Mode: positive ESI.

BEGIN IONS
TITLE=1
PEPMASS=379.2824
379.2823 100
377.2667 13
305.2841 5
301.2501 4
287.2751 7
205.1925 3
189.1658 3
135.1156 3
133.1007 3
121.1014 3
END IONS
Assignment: Best ion formula, uncertain: C21H40NaO4+. tR 9.4 min.

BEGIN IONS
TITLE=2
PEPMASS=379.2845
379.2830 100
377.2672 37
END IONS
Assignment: Best ion formula, uncertain: C23H39O4+. This ion alone may not settle the call. tR 9.4 min.

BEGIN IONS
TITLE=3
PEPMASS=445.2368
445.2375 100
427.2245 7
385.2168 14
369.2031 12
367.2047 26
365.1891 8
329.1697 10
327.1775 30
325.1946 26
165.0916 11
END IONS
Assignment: Losses from the precursor: H2O to 427.2245, C2H4O2 to 385.2168. Small ions: 165.0916 C10H13O2+. tR 9.4 min.

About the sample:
Species: Homo sapiens
Mass spectrometer: maXis
Study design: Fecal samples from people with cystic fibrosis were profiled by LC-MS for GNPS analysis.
Material: feces
Clinical group: cystic fibrosis
Project: CF Fecal study
